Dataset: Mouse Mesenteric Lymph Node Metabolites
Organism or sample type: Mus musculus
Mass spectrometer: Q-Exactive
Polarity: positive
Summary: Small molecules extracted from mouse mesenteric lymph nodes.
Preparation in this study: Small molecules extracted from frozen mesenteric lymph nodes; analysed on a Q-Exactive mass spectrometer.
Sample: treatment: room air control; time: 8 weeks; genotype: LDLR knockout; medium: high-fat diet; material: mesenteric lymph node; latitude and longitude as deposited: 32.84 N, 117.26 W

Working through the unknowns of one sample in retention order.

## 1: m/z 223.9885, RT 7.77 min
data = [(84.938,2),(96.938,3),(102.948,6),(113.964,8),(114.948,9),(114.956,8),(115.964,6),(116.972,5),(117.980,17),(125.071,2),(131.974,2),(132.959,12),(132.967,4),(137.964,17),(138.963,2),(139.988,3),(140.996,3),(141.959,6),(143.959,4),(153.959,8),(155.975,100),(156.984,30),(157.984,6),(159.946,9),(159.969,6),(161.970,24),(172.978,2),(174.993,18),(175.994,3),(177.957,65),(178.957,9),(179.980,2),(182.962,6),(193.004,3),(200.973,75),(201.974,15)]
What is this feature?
Reads as inorganic or metal-containing ion. Confidence 0.80.

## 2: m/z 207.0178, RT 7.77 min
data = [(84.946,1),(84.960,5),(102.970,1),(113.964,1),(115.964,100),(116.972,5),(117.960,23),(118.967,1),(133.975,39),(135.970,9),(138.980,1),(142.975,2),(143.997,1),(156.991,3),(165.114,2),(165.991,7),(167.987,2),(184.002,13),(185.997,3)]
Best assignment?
Reads as inorganic or metal-containing ion. Confidence 0.80.

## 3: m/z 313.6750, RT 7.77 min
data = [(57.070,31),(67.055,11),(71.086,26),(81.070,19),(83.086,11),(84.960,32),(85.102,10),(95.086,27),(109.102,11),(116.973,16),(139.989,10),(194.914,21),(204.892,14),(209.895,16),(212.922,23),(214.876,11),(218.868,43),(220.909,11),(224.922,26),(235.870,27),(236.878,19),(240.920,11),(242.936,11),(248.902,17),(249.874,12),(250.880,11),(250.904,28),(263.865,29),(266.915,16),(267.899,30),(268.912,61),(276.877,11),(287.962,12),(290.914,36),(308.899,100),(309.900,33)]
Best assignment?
Reads as inorganic or metal-containing ion. Confidence 0.80.

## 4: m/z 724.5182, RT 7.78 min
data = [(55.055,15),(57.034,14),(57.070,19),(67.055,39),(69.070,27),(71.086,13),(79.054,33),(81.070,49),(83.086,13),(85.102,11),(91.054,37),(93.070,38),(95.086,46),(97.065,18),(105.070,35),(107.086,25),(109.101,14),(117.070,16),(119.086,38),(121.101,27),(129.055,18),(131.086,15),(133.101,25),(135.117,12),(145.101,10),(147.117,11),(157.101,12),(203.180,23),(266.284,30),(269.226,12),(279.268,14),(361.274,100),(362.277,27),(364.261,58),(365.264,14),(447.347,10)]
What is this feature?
Fragments with one fitting formula: 157.101 C12H13+, 147.117 C11H15+, 145.101 C11H13+, 135.117 C10H15+, 133.101 C10H13+, 131.086 C10H11+, 121.101 C9H13+, 119.086 C9H11+, 117.070 C9H9+, 109.101 C8H13+, 107.086 C8H11+, 105.070 C8H9+, 95.086 C7H11+, 93.070 C7H9+, 91.054 C7H7+, 85.102 C6H13+, 83.086 C6H11+, 81.070 C6H9+, 79.054 C6H7+, 71.086 C5H11+, 69.070 C5H9+, 67.055 C5H7+, 57.070 C4H9+, 57.034 C3H5O+, 55.055 C4H7+. Commonly read as 91.054 (benzyl or tropylium), though other structures fit.

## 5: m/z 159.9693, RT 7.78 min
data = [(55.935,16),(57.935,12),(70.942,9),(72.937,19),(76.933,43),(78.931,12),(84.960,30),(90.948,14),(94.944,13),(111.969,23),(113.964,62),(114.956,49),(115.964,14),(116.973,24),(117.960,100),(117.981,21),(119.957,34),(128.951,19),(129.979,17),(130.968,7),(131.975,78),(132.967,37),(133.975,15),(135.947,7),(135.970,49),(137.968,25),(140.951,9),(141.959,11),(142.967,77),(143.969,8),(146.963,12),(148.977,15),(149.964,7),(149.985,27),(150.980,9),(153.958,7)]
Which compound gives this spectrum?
Reads as inorganic or metal-containing ion. Confidence 0.80.

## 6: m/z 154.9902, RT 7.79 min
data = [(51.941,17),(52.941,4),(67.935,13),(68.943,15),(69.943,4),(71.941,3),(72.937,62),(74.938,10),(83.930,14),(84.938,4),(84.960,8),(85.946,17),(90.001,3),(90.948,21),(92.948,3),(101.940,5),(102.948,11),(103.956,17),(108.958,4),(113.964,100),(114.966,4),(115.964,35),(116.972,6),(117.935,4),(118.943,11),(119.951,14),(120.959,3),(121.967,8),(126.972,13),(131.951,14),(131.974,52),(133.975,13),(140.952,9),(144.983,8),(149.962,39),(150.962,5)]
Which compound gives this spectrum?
Reads as inorganic or metal-containing ion. Confidence 0.80.

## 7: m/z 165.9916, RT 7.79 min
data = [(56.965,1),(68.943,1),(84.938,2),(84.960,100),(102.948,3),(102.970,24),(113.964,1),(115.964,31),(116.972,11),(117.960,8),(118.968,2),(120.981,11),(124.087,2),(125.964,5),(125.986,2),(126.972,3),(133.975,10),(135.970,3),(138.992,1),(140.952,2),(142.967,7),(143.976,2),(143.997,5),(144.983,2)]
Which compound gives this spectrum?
Reads as inorganic or metal-containing ion. Confidence 0.80.

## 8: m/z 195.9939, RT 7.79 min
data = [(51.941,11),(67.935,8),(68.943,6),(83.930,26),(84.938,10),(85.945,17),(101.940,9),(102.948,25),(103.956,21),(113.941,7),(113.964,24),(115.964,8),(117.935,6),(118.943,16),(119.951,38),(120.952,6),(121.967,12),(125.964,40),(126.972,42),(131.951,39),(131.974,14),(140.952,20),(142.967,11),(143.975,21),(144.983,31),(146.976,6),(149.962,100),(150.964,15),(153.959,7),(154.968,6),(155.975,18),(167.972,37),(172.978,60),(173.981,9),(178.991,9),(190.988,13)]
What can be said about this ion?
Reads as inorganic or metal-containing ion. Confidence 0.80.

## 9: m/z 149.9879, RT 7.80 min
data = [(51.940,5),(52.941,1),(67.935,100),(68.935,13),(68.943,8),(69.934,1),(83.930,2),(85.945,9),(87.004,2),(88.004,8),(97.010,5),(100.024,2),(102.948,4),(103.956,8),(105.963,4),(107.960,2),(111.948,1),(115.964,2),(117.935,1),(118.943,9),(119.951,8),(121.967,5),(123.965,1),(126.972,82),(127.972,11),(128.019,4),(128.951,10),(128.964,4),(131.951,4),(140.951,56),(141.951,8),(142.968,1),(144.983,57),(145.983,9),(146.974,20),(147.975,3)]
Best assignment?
Reads as inorganic or metal-containing ion. Confidence 0.80.

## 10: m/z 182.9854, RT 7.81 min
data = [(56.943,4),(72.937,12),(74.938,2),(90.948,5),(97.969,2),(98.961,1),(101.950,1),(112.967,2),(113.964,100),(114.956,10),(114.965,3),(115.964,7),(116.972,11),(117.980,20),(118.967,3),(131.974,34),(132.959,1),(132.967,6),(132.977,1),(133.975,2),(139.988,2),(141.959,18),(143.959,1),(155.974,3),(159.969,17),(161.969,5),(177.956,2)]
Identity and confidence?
Reads as inorganic or metal-containing ion. Confidence 0.80.

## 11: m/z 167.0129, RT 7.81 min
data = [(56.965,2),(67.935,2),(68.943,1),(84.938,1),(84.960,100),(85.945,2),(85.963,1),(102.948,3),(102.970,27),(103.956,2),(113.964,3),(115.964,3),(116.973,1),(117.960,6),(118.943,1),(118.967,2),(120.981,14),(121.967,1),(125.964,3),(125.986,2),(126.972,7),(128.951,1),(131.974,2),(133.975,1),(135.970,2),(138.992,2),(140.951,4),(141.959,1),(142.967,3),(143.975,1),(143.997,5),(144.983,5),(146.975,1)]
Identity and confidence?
Reads as inorganic or metal-containing ion. Confidence 0.80.

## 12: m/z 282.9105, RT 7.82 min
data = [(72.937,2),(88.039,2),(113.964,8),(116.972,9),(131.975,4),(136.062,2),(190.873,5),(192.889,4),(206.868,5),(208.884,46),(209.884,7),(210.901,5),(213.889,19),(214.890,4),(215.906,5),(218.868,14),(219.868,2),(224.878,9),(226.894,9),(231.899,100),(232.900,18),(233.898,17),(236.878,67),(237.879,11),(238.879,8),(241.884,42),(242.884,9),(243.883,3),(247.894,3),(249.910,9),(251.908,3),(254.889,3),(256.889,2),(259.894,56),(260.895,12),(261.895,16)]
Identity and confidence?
Reads as inorganic or metal-containing ion. Confidence 0.80.

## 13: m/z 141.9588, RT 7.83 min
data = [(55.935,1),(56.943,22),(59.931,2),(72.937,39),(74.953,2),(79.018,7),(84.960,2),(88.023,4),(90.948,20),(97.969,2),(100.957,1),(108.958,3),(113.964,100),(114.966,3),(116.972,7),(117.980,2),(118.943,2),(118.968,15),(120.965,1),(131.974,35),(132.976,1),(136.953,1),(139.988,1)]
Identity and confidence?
Reads as inorganic or metal-containing ion. Confidence 0.80.

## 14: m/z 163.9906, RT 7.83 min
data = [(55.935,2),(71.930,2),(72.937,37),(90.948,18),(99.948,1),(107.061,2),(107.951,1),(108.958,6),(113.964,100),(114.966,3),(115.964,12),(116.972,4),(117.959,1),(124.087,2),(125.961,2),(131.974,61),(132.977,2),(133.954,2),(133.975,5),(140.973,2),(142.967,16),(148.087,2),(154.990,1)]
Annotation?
Reads as inorganic or metal-containing ion. Confidence 0.80.

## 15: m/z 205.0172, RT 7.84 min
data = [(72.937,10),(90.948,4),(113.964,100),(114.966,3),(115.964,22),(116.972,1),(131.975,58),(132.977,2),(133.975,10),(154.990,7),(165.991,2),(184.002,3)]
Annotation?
Reads as inorganic or metal-containing ion. Confidence 0.80.

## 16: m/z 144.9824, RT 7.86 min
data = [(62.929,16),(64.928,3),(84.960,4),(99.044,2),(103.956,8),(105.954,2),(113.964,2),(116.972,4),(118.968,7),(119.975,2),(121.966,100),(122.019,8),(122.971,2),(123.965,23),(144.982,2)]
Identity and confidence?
Reads as inorganic or metal-containing ion. Confidence 0.80.
